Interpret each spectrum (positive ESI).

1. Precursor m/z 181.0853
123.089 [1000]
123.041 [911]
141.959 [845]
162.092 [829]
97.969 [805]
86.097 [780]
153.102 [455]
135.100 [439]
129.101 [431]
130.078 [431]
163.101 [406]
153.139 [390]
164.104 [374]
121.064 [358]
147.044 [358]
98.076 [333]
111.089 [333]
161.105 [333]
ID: Losses from the precursor: C2H4O2 to 121.064. Formula: undetermined. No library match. Eluted at 1.4 min.

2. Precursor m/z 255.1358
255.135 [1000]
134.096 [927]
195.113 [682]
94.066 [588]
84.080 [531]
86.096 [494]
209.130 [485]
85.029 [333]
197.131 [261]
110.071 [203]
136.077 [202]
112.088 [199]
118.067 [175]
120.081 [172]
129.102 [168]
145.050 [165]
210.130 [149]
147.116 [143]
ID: Losses from the precursor: CH2O2 to 209.130. By mass alone: 136.077 C8H10NO+, 134.096 C9H12N+, 120.081 C8H10N+, 110.071 C5H8N3+, 94.066 C6H8N+, 86.096 C5H12N+, 85.029 C4H5O2+, 84.080 C5H10N+. Possible markers: 136.077 (tyrosine immonium), 120.081 (phenylalanine immonium), 110.071 (histidine immonium). Candidate ion formulas, none certain: C12H19N2O4+ (73% of fragment height). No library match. Eluted at 1.4 min.

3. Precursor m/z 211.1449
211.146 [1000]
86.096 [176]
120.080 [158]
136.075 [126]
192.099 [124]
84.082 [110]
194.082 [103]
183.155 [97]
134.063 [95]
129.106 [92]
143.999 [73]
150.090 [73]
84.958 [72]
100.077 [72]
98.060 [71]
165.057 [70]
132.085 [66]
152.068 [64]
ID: Ion formula probably C11H19N2O2+. A better scan would help confirm this. Eluted at 1.4 min.

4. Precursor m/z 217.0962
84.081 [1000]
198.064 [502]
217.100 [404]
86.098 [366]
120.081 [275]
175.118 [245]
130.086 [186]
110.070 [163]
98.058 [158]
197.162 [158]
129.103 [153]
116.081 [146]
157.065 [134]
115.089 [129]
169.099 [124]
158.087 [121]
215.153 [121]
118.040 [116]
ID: Ion formula probably C10H14N2NaO2+. Another ion of the same compound would help confirm this. Eluted at 1.4 min.

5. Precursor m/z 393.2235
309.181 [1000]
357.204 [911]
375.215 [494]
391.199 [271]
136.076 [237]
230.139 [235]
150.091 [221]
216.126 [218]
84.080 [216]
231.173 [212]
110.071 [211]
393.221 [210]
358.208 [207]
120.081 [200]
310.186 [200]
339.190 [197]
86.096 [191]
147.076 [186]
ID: Ion formula probably C17H33N2O8+. A better scan would help confirm this. Confidence 0.85. Eluted at 1.4 min.
Peak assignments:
m/z 86.096 C5H12N+
m/z 120.081 C8H10N+
m/z 136.076 C8H10NO+
m/z 147.076 C5H11N2O3+
m/z 150.091 C9H12NO+
m/z 216.126 C13H16N2O+•
m/z 230.139 C11H20NO4+ (C6H13NO4 lost)
m/z 309.181 C16H25N2O4+ (CH8O4 lost)
m/z 357.204 C17H29N2O6+ (2 H2O lost)
m/z 375.215 C17H31N2O7+ (H2O lost)
m/z 393.221 precursor

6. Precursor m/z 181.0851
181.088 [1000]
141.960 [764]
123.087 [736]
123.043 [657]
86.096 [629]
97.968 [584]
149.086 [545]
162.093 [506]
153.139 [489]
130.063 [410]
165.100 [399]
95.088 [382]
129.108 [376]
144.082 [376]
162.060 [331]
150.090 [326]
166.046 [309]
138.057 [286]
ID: Formula: undetermined. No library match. Eluted at 1.4 min.

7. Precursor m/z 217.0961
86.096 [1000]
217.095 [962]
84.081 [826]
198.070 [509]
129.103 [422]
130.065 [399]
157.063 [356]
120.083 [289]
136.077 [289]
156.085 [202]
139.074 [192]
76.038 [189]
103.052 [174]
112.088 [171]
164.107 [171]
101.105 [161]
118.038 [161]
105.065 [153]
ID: Ion formula probably C10H14N2NaO2+. Another ion of the same compound would help confirm this. Confidence 0.77. Eluted at 1.5 min.
Peak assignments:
m/z 84.081 C5H10N+ (C5H4NNaO2 lost)
m/z 86.096 C5H12N+ (C5H2NNaO2 lost)
m/z 105.065 C3H9N2O2+ (C7H5Na lost)
m/z 129.103 C6H13N2O+ (C4HNaO lost)
m/z 130.065 C9H8N+ (CH6NNaO2 lost)
m/z 136.077 C8H10NO+ (C2H4NNaO lost)
m/z 157.063 C9H10NaO+ (CH4N2O lost)
m/z 164.107 C10H14NO+ (NNaO lost)
m/z 217.095 precursor

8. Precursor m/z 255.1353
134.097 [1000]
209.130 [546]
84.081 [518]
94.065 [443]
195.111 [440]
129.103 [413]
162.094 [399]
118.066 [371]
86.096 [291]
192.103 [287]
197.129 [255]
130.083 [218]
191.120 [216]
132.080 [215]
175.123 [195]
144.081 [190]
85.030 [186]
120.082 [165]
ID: Losses from the precursor: CH2O2 to 209.130, CH2O2 + H2O to 191.120. Candidate ion formulas, none certain: C12H19N2O4+ (69% of fragment height). If right, neutral C12H18N2O4, [M+H]+. Under C12H19N2O4+: main product ions: 209.130 C11H17N2O2+, 197.129 C10H17N2O2+, 192.103 C11H14NO2+, 175.123 C11H15N2+, 144.081 C10H10N+, 134.097 C9H12N+, 129.103 C6H13N2O+, 120.082 C8H10N+, 118.066 C8H8N+, 94.065 C6H8N+, 86.096 C5H12N+, 85.030 C4H5O2+, 84.081 C5H10N+. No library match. Eluted at 1.5 min.

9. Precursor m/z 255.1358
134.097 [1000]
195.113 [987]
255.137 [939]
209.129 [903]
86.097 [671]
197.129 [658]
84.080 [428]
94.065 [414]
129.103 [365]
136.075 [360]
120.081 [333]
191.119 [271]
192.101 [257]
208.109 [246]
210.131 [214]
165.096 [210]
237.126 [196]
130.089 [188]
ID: Losses from the precursor: H2O to 237.126, CH2O2 + H2O to 191.119. Candidate ion formulas, none certain: C12H19N2O4+ (74% of fragment height). If right, neutral C12H18N2O4, [M+H]+. Under C12H19N2O4+: fragments: 209.129 C11H17N2O2+, 197.129 C10H17N2O2+, 195.113 C10H15N2O2+, 191.119 C11H15N2O+, 136.075 C8H10NO+, 134.097 C9H12N+, 129.103 C6H13N2O+, 120.081 C8H10N+, 94.065 C6H8N+, 86.097 C5H12N+, 84.080 C5H10N+. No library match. Eluted at 1.5 min.

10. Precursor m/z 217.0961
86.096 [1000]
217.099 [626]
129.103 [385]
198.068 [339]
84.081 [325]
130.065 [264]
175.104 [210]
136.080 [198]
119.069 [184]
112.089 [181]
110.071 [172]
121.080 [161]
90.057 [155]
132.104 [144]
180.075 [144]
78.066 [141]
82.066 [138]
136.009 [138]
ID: By mass alone: 130.065 C9H8N+, 129.103 C6H13N2O+, 110.071 C5H8N3+, 86.096 C5H12N+, 84.081 C5H10N+, 82.066 C5H8N+. Possible markers: 130.065 (indole methylene), 110.071 (histidine immonium), 86.096 (leucine or isoleucine immonium). Formula: undetermined. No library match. Eluted at 1.5 min.

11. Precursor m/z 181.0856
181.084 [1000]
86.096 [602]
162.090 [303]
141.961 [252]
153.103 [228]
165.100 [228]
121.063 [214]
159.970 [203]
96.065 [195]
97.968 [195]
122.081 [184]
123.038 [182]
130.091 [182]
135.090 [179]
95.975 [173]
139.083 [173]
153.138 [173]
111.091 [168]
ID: Formula: undetermined. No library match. Eluted at 1.5 min.

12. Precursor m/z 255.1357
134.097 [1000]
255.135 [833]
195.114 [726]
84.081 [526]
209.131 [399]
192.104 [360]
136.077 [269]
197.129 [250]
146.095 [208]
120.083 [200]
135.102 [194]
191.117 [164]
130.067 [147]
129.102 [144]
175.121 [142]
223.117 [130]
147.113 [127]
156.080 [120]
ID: Ion formula probably C12H19N2O4+. A better scan would help confirm this. Confidence 0.78. Eluted at 1.5 min.
Peak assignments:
m/z 84.081 C5H10N+ (C7H9NO4 lost)
m/z 129.102 C6H13N2O+ (C6H6O3 lost)
m/z 134.097 C9H12N+ (C3H7NO4 lost)
m/z 136.077 C8H10NO+ (C4H9NO3 lost)
m/z 147.113 C6H15N2O2+ (C6H4O2 lost)
m/z 156.080 C11H10N+ (CH9NO4 lost)
m/z 195.114 C10H15N2O2+ (C2H4O2 lost)
m/z 197.129 C10H17N2O2+ (C2H2O2 lost)
m/z 255.135 precursor

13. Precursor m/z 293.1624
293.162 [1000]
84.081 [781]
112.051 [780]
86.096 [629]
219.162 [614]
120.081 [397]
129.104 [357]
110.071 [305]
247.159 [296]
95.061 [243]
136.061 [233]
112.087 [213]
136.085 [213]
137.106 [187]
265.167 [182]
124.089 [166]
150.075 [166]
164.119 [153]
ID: Losses from the precursor: CO to 265.167, C2H2O3 to 219.162, C5H7NO3 to 164.119. Candidate ion formulas, none certain: C14H21N4O3+ (77% of fragment height). If right, neutral C14H20N4O3, [M+H]+. Under C14H21N4O3+: fragments: 265.167 C13H21N4O2+, 164.119 C9H14N3+, 120.081 C8H10N+, 112.087 C5H10N3+, 112.051 C4H6N3O+, 110.071 C5H8N3+, 95.061 C5H7N2+, 86.096 C5H12N+, 84.081 C5H10N+. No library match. Eluted at 1.5 min.

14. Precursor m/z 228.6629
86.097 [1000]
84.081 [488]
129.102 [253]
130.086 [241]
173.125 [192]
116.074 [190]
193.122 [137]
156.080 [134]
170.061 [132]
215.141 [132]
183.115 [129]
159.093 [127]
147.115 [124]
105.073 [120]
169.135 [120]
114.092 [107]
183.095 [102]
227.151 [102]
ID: Formula: undetermined. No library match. Eluted at 1.5 min.

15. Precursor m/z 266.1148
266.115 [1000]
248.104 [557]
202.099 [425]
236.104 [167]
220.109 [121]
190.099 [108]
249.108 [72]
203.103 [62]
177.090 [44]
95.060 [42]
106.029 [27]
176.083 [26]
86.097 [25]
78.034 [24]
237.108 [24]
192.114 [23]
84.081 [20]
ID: Likely formula C12H15N3O4 ([M+H]+, ion C12H16N3O4+). Confidence 0.89. Eluted at 1.5 min.
Peak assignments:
m/z 78.034 C5H4N+ (C7H12N2O4 lost)
m/z 86.097 C5H12N+ (C7H4N2O4 lost)
m/z 95.060 C5H7N2+ (C7H9NO4 lost)
m/z 106.029 C6H4NO+ (C6H12N2O3 lost)
m/z 176.083 C9H10N3O+ (C3H6O3 lost)
m/z 192.114 C10H14N3O+ (C2H2O3 lost)
m/z 202.099 C11H12N3O+ (CH2O2 + H2O lost)
m/z 220.109 C11H14N3O2+ (CH2O2 lost)
m/z 236.104 C11H14N3O3+ (CH2O lost)
m/z 248.104 C12H14N3O3+ (H2O lost)
m/z 266.115 precursor

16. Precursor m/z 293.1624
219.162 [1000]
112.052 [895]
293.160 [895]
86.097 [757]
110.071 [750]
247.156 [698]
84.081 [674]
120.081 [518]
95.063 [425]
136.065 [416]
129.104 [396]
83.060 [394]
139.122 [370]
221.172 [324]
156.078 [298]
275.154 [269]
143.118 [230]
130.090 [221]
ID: Losses from the precursor: CH2O2 to 247.156, C2H2O3 to 219.162. By mass alone: 139.122 C8H15N2+, 120.081 C8H10N+, 86.097 C5H12N+, 84.081 C5H10N+, 83.060 C4H7N2+. Possible markers: 120.081 (phenylalanine immonium), 86.097 (leucine or isoleucine immonium), 84.081 (lysine or pipecolate immonium). Candidate ion formulas, none certain: C14H21N4O3+ (70% of fragment height). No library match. Eluted at 1.5 min.

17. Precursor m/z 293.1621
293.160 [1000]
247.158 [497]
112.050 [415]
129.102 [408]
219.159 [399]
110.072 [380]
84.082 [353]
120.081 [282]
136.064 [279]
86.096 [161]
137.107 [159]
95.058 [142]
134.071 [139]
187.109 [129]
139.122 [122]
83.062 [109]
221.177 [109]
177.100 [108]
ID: Losses from the precursor: CH2O2 to 247.158. By mass alone: 137.107 C8H13N2+, 134.071 C7H8N3+, 120.081 C8H10N+, 86.096 C5H12N+, 84.082 C5H10N+. Possible markers: 120.081 (phenylalanine immonium), 86.096 (leucine or isoleucine immonium), 84.082 (lysine or pipecolate immonium). Formula: undetermined. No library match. Eluted at 1.5 min.

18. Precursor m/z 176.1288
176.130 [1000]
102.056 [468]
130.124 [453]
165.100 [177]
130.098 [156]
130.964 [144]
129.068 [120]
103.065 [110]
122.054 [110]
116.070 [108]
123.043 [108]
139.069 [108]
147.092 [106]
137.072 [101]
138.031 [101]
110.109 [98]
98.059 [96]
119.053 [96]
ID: Losses from the precursor: CH2O2 to 130.124. By mass alone: 116.070 C5H10NO2+, 102.056 C4H8NO2+. Formula: undetermined. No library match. Eluted at 1.5 min.

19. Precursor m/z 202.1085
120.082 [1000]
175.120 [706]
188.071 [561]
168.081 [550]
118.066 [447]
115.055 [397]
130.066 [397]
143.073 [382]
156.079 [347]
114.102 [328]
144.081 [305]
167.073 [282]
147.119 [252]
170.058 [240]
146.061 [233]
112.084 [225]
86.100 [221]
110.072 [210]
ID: Ion formula probably C9H16NO4+. This spectrum alone may not be enough to confirm it. Much of the strong signal is not assigned to this ion. Eluted at 1.5 min.

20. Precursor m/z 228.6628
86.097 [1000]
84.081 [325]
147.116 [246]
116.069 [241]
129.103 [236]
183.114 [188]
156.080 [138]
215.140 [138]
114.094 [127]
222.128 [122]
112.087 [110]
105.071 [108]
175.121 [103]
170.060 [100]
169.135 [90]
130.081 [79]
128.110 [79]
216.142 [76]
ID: Formula: undetermined. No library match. Eluted at 1.5 min.

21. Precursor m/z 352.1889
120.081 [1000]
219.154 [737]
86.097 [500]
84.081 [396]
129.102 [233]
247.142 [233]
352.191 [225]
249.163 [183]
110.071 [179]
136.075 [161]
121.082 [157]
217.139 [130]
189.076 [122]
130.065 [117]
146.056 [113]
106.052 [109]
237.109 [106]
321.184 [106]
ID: Ion formula probably C17H26N3O5+. Confidence 0.56. Eluted at 1.5 min.
Peak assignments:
m/z 84.081 C5H10N+
m/z 86.097 C5H12N+
m/z 106.052 C6H6N2+•
m/z 110.071 C5H8N3+
m/z 120.081 C8H10N+
m/z 129.102 C6H13N2O+
m/z 130.065 C9H8N+
m/z 136.075 C8H10NO+
m/z 146.056 C4H8N3O3+
m/z 189.076 C8H13O5+ (C9H13N3 lost)
m/z 352.191 precursor
Candidates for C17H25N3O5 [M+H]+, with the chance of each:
Phe-Val-Ser, CC(C)C(NC(=O)C(N)Cc1ccccc1)C(=O)NC(CO)C(=O)O 0.19
Phe-Ser-Val, CC(C)C(NC(=O)C(CO)NC(=O)C(N)Cc1ccccc1)C(=O)O 0.08
something else 0.73

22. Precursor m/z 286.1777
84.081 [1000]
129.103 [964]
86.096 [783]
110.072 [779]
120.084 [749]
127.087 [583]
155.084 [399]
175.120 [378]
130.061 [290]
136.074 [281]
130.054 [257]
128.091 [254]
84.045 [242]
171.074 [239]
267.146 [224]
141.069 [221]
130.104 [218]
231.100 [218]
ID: Likely formula C13H23N3O4 ([M+H]+, ion C13H24N3O4+). A better scan would help confirm this. Confidence 0.78. Eluted at 1.5 min.
Peak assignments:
m/z 84.045 C4H6NO+
m/z 84.081 C5H10N+
m/z 86.096 C5H12N+
m/z 110.072 C5H8N3+ (C8H16O4 lost)
m/z 127.087 C6H11N2O+ (C7H13NO3 lost)
m/z 129.103 C6H13N2O+ (C7H11NO3 lost)
m/z 130.061 C4H8N3O2+ (C9H16O2 lost)

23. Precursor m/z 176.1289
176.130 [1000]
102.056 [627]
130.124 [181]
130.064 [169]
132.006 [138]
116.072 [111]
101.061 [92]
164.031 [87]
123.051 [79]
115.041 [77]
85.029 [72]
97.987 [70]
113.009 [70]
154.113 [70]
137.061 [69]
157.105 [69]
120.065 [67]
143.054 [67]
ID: Likely formula C8H17NO3 ([M+H]+, ion C8H18NO3+). Eluted at 1.6 min.

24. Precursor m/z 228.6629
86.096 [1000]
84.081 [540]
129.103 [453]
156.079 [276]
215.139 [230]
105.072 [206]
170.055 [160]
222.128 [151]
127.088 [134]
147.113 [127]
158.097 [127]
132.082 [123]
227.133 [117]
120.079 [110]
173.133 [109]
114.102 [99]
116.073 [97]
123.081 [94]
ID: Formula: undetermined. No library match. Eluted at 1.6 min.

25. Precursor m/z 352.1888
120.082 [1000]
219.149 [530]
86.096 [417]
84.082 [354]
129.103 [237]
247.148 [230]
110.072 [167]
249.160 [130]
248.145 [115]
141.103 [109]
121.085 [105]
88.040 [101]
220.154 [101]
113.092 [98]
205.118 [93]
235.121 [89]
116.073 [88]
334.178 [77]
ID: Ion formula probably C17H26N3O5+. Confidence 0.68. Eluted at 1.6 min.
Peak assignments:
m/z 86.096 C5H12N+
m/z 88.040 C3H6NO2+
m/z 110.072 C5H8N3+
m/z 120.082 C8H10N+
m/z 129.103 C6H13N2O+
m/z 141.103 C7H13N2O+
m/z 205.118 C8H17N2O4+ (C9H9NO lost)
m/z 219.149 C13H19N2O+ (C4H7NO4 lost)
m/z 249.160 C14H21N2O2+ (C3H5NO3 lost)
m/z 334.178 C17H24N3O4+ (H2O lost)
Candidates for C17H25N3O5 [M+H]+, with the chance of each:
Phe-Val-Ser, CC(C)C(NC(=O)C(N)Cc1ccccc1)C(=O)NC(CO)C(=O)O 0.29
Phe-Ser-Val, CC(C)C(NC(=O)C(CO)NC(=O)C(N)Cc1ccccc1)C(=O)O 0.11
Val-Phe-Ser, CC(C)C(N)C(=O)NC(Cc1ccccc1)C(=O)NC(CO)C(=O)O 0.05
something else 0.55

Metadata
Source: Eggerthella lenta
Acquired on: maXis
Preparation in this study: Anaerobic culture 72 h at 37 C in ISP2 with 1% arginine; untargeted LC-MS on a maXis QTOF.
Setting: anaerobic, 37 C
Method: maXis
Strain: 326I6NA
Time: 72 h
Medium: ISP2 with 1% arginine
Dataset: UCSF E lenta cultures of 30 isolates
Repository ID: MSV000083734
